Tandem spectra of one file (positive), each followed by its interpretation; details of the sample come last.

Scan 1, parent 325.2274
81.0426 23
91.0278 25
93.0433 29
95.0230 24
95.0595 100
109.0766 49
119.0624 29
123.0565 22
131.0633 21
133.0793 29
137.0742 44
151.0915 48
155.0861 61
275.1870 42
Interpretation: Low-mass fragments fit 155.0861 C12H11+, 109.0766 C6H9N2+. Formula: undetermined. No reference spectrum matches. Eluted at 5.0 min.

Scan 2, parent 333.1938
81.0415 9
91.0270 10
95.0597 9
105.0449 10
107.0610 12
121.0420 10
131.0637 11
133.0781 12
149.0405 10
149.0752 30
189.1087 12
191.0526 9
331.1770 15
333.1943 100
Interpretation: Ion formula probably C17H25N4O3+. A better scan would help confirm this. Eluted at 5.0 min.

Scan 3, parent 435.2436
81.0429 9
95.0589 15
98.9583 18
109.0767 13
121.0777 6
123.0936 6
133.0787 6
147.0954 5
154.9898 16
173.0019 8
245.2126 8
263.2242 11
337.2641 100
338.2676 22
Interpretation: Losses from the precursor: H3PO4 to 337.2641. Low-mass fragments fit 109.0767 C6H9N2+. Formula: undetermined. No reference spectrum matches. Eluted at 5.0 min.

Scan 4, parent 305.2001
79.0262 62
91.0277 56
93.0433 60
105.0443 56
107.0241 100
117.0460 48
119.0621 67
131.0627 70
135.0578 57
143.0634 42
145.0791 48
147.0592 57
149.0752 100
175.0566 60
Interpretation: Low-mass fragments fit 105.0443 C6H5N2+. Formula: undetermined. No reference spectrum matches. Eluted at 5.0 min.

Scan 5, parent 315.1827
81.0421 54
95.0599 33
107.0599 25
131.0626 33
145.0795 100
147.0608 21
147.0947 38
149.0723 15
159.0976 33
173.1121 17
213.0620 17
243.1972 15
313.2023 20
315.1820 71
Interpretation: Low-mass fragments fit 107.0599 C6H7N2+, 95.0599 C5H7N2+. Formula: undetermined. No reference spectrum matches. Eluted at 5.0 min.

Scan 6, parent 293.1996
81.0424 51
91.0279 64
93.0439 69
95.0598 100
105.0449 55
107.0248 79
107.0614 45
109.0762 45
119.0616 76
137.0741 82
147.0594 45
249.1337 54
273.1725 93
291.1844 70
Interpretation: Low-mass fragments fit 109.0762 C6H9N2+, 105.0449 C6H5N2+, 95.0598 C5H7N2+, 93.0439 C5H5N2+. Formula: undetermined. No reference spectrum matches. Eluted at 5.0 min.

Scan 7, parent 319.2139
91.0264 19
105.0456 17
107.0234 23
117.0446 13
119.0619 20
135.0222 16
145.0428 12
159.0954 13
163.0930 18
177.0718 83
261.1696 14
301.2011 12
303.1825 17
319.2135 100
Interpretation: Low-mass fragments fit 117.0446 C7H5N2+. Formula: undetermined. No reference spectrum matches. Eluted at 5.1 min.

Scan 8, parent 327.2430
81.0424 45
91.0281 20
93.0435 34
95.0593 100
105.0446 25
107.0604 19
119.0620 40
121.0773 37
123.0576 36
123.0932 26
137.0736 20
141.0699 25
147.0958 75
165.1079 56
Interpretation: Low-mass fragments fit 141.0699 C11H9+, 107.0604 C6H7N2+, 105.0446 C6H5N2+. Formula: undetermined. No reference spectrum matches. Eluted at 5.1 min.

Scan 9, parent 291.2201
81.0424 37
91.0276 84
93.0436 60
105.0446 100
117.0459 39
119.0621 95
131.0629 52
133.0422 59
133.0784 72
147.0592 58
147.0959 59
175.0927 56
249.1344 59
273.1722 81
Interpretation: Formula: undetermined. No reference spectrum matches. Eluted at 5.1 min.

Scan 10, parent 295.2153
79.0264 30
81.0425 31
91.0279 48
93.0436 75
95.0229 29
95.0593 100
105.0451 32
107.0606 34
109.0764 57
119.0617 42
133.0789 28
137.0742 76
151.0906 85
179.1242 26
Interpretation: Low-mass fragments fit 109.0764 C6H9N2+, 107.0606 C6H7N2+, 105.0451 C6H5N2+. Formula: undetermined. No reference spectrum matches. Eluted at 5.2 min.

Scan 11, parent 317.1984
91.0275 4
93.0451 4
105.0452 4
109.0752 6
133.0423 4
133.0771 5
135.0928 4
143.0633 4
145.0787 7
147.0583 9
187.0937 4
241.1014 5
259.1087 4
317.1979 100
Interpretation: Low-mass fragments fit 109.0752 C6H9N2+, 93.0451 C5H5N2+. Formula: undetermined. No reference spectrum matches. Eluted at 5.2 min.

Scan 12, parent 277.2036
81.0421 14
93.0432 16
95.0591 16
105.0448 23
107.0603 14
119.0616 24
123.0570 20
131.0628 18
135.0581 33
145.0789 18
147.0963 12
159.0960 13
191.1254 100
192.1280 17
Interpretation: Low-mass fragments fit 107.0603 C6H7N2+, 105.0448 C6H5N2+. Formula: undetermined. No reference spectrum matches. Eluted at 5.2 min.

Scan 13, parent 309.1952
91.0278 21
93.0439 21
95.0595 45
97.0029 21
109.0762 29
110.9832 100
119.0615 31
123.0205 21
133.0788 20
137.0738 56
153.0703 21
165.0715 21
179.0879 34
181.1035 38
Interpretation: Low-mass fragments fit 109.0762 C6H9N2+, 93.0439 C5H5N2+. Formula: undetermined. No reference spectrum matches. Eluted at 5.2 min.

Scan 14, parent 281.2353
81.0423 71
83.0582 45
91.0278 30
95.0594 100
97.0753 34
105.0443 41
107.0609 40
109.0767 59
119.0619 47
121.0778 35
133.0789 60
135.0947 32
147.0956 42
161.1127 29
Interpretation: Low-mass fragments fit 109.0767 C6H9N2+. Formula: undetermined. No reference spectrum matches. Eluted at 5.3 min.

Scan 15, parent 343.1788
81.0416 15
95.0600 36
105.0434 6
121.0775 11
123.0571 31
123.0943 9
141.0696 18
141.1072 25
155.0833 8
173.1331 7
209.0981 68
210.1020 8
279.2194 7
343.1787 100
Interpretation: Low-mass fragments fit 173.1331 C13H17+, 141.0696 C11H9+, 95.0600 C5H7N2+. Formula: undetermined. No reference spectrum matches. Eluted at 5.3 min.

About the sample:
Organism: Cantharellus cascadensis
Instrument: impact HD
Setting: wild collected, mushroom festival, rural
Material: mushroom fruiting body tissue
Extract: methanol
Data set: Mount Pisgah Mushrooms 2019 Samples
Tags: Mushrooms, Mount Pisgah
